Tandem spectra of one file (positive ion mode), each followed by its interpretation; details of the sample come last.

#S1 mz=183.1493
183.1499[44] (C10H19N2O+ precursor) / 165.0943[6] / 161.1003[3] / 159.9648[10] / 157.1417[6] / 156.9880[3] / 156.1385[100] (C9H18NO+ (loss of HCN)) / 155.1061[14] / 141.9549[13] / 138.1005[6] / 137.0946[4] / 112.0625[5] / 97.9699[7] / 81.0696[7] (C6H9+ (loss of C4H10N2O))
Interpretation: Likely formula C10H18N2O ([M+H]+, ion C10H19N2O+). Retention time: 3.4 min.

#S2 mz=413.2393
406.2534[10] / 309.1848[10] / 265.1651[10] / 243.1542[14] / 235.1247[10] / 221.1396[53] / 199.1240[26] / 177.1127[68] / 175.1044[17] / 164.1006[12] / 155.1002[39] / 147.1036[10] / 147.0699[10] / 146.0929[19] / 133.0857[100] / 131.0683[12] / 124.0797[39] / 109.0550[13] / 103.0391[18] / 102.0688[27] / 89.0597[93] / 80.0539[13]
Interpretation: Probably not a sample metabolite as such: magnesium adduct ion, MgC15H39N3O6S+. Retention time: 3.4 min.

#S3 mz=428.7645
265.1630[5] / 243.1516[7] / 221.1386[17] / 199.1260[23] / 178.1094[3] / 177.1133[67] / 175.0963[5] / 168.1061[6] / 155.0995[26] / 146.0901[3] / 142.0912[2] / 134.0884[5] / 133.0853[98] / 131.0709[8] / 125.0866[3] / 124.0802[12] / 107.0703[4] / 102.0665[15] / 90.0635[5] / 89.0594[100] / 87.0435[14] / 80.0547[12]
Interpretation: Small ions: 131.0709 C6H11O3+, 89.0594 C4H9O2+, 87.0435 C4H7O2+. Often a marker: 89.0594 (polyethylene glycol unit); isomers are possible. Retention time: 3.4 min.

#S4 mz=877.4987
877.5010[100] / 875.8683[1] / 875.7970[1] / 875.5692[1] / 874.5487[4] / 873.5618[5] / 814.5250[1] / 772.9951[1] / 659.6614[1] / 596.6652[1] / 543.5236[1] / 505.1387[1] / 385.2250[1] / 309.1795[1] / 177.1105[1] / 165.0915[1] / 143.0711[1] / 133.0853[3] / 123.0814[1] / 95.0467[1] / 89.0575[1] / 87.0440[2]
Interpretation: Ion formula C38H78NaO20+; adduct and structure open. This ion alone may not settle the call. Retention time: 3.4 min.

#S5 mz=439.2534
439.2583[5] / 437.2313[5] / 428.2609[10] / 265.1652[5] (C12H25O6+ (loss of C8H14O4)) / 254.1424[5] / 243.1495[6] / 239.1485[5] (C10H23O6+) / 232.1319[9] / 221.1383[21] (C10H21O5+) / 210.1174[9] / 199.1246[13] / 188.1029[26] / 177.1123[40] (C8H17O4+) / 166.0891[32] / 155.1008[10] / 144.0767[25] / 134.0894[7] / 133.0857[100] (C6H13O3+) / 102.0676[7] / 90.0632[5] / 89.0590[66] (C4H9O2+) / 87.0427[8]
Interpretation: Best ion formula, uncertain: C20H39O10+. A better scan would help confirm this. Retention time: 3.4 min.

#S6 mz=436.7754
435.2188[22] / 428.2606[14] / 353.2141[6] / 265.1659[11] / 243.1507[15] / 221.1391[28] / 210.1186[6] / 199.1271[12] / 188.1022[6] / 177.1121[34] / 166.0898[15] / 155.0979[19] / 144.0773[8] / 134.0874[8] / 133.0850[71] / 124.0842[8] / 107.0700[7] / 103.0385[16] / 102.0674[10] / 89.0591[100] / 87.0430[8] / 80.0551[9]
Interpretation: Small ions: 107.0700 C4H11O3+, 103.0385 C4H7O3+, 89.0591 C4H9O2+, 87.0430 C4H7O2+. Often a marker: 89.0591 (polyethylene glycol unit); isomers are possible. Retention time: 3.4 min.

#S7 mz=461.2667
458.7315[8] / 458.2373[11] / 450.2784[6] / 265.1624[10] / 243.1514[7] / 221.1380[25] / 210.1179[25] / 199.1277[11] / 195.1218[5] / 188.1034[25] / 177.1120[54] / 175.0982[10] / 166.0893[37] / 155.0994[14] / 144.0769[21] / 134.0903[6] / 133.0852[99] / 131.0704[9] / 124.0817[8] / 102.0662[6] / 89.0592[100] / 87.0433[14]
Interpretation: Small ions: 131.0704 C6H11O3+, 89.0592 C4H9O2+, 87.0433 C4H7O2+. Often a marker: 89.0592 (polyethylene glycol unit); isomers are possible. Retention time: 3.4 min.

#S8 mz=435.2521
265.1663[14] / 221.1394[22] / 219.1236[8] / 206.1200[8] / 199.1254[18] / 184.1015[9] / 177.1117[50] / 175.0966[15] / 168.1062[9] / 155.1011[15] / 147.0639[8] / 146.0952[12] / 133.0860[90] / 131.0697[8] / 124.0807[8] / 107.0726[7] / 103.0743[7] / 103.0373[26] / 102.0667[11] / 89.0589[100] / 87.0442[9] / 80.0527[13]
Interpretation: Small ions: 133.0860 C6H13O3+, 89.0589 C4H9O2+, 87.0442 C4H7O2+. Often a marker: 133.0860 (polyethylene glycol unit), 89.0589 (polyethylene glycol unit); isomers are possible. Retention time: 3.4 min.

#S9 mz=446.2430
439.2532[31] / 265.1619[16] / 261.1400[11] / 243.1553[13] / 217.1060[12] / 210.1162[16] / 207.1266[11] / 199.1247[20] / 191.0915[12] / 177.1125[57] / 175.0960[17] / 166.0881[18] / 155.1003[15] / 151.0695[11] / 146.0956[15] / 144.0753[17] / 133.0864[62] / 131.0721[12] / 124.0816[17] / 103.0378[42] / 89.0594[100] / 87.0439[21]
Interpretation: Probably not a sample metabolite as such: magnesium adduct ion, MgC14H38N4O10+. Retention time: 3.4 min.

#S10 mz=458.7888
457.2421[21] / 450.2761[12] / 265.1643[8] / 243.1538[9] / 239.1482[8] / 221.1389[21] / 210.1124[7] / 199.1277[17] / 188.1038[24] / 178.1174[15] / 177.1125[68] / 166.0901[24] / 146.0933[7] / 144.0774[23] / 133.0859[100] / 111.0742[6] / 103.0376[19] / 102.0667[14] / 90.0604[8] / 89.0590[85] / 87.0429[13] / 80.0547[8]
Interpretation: Small ions: 89.0590 C4H9O2+, 87.0429 C4H7O2+. Often a marker: 89.0590 (polyethylene glycol unit); isomers are possible. Retention time: 3.5 min.

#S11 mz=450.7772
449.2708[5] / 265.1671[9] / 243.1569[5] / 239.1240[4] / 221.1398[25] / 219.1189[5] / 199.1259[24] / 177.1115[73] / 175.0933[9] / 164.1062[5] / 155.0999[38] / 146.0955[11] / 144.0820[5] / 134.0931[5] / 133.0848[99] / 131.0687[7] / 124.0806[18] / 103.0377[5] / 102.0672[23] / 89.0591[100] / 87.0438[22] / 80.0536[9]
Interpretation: Small ions: 146.0955 C10H12N+, 103.0377 C4H7O3+, 89.0591 C4H9O2+, 87.0438 C4H7O2+. Often a marker: 89.0591 (polyethylene glycol unit); isomers are possible. Retention time: 3.5 min.

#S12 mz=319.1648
319.1622[20] (C17H23N2O4+ precursor) / 317.1962[18] / 302.1584[13] / 301.1452[36] / 293.1160[13] / 283.1427[14] (C17H19N2O2+ (loss of 2 H2O)) / 273.1620[58] / 261.1033[14] / 242.0484[11] / 203.0752[13] / 200.1062[11] (C13H14NO+ (loss of C4H9NO3)) / 195.0921[14] / 194.0809[100] (C10H12NO3+ (loss of C7H11NO)) / 173.1366[11] / 167.0919[14] / 166.0867[75] (C9H12NO2+ (loss of C8H11NO2)) / 149.0781[19] / 148.0762[54] (C9H10NO+ (loss of C8H13NO3)) / 146.0799[10] (C6H12NO3+ (loss of C11H11NO)) / 136.0736[10] / 135.0677[16] (C8H9NO+•) / 81.0702[12] (C6H9+)
Interpretation: Likely formula C17H22N2O4 ([M+H]+, ion C17H23N2O4+). Retention time: 3.5 min.
Candidates, with the chance of each: CCc1c(Cc2[nH]c(C(=O)O)c(C)c2CC)[nH]c(C(=O)O)c1C as [M+H]+, p=19% | Cc1ccccc1OCc1ccc(C(=O)N2CCOCC2)o1 as [M+NH4]+, p=4% | something else, p=77%

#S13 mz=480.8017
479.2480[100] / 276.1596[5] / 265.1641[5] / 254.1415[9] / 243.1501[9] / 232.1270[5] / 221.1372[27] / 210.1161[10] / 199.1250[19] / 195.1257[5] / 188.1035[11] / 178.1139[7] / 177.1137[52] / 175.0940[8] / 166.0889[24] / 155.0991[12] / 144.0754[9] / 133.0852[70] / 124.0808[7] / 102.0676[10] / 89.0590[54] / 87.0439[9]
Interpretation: Small ions: 144.0754 C5H10N3O2+, 89.0590 C4H9O2+, 87.0439 C4H7O2+. Often a marker: 89.0590 (polyethylene glycol unit); isomers are possible. Retention time: 3.5 min.

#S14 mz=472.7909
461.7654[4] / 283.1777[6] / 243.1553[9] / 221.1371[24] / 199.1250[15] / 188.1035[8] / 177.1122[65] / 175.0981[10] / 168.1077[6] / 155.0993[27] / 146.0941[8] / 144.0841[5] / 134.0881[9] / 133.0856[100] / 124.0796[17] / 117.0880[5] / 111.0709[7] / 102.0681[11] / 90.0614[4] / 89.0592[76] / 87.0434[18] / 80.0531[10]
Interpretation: Small ions: 89.0592 C4H9O2+, 87.0434 C4H7O2+. Often a marker: 89.0592 (polyethylene glycol unit); isomers are possible. Retention time: 3.5 min.

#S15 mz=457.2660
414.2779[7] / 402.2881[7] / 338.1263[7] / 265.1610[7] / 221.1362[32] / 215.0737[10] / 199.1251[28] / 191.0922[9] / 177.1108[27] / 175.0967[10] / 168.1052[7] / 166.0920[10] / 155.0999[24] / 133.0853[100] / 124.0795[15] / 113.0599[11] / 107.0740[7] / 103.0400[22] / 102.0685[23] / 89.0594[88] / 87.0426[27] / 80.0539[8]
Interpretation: Small ions: 113.0599 C6H9O2+, 89.0594 C4H9O2+. Often a marker: 89.0594 (polyethylene glycol unit); isomers are possible. Retention time: 3.5 min.

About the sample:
Organism: Homo sapiens
Mass spectrometer: maXis
Study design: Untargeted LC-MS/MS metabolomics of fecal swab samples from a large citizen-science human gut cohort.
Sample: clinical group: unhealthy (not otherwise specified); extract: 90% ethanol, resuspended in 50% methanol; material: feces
Study: AmericanGut3K dataset
